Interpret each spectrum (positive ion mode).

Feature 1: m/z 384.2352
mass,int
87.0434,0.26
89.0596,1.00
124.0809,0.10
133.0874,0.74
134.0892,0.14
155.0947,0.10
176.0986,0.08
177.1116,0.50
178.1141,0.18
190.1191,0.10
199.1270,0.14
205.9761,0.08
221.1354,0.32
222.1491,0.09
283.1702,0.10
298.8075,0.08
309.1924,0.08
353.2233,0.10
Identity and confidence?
Low-mass fragments fit 89.0596 C4H9O2+, 87.0434 C4H7O2+. Observed at 3.3 min.

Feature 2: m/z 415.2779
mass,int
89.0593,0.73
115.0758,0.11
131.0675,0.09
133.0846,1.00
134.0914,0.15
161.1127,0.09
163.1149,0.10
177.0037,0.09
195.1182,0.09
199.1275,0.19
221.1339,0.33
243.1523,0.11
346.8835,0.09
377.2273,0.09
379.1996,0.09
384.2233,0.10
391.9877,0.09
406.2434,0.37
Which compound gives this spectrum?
Low-mass fragments fit 115.0758 C6H11O2+, 89.0593 C4H9O2+. Observed at 3.3 min.

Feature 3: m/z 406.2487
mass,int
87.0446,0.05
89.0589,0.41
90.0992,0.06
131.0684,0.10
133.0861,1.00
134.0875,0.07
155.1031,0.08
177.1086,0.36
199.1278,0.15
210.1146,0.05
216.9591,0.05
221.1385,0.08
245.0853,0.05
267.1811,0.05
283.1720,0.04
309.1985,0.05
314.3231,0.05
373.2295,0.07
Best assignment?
Low-mass fragments fit 89.0589 C4H9O2+, 87.0446 C4H7O2+. Observed at 3.3 min.

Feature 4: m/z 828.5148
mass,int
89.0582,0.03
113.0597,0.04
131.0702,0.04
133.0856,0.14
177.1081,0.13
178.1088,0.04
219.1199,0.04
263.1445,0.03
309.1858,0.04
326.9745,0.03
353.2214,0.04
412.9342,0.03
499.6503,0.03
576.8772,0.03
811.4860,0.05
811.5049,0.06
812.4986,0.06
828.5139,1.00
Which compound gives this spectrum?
Ion formula probably C36H78NO19+. Observed at 3.3 min.

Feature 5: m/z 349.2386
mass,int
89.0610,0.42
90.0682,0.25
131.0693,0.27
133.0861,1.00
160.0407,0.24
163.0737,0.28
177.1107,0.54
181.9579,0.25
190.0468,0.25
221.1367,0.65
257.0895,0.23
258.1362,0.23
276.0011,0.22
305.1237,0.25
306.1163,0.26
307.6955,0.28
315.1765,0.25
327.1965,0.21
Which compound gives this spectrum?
Ion formula probably C21H33O4+. Much of the strong signal is not assigned to this ion. Observed at 3.1 min.

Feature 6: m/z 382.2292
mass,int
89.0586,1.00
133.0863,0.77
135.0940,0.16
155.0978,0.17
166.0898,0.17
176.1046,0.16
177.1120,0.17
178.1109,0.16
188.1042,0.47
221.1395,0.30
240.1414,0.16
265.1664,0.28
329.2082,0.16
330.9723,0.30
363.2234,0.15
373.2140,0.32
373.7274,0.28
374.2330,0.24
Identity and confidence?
Low-mass fragments fit 133.0863 C6H13O3+, 89.0586 C4H9O2+. Observed at 3.2 min.

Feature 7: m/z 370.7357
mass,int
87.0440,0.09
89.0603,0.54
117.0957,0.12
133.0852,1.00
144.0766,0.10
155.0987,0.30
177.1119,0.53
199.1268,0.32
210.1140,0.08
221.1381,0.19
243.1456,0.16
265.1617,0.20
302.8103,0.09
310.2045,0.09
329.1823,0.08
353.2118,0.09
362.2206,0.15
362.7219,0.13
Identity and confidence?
Low-mass fragments fit 89.0603 C4H9O2+, 87.0440 C4H7O2+. Observed at 3.2 min.

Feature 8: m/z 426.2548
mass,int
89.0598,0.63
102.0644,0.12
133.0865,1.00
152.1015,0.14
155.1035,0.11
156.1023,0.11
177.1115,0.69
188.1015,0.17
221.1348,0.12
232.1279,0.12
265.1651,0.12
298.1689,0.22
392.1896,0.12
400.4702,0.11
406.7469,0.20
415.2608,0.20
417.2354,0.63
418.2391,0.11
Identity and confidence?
Low-mass fragments fit 156.1023 C8H14NO2+, 133.0865 C6H13O3+, 89.0598 C4H9O2+. Observed at 3.3 min.

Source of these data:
Organism or sample type: Homo sapiens
MS platform: maXis
Run details: clinical group: severe dental caries; method: C18 reverse phase, ESI positive, maXis; dentition stage: Mixed; extract: methanol-water (4:1); material: saliva
Project: Children Saliva
Keywords: Saliva Childhood Caries Health
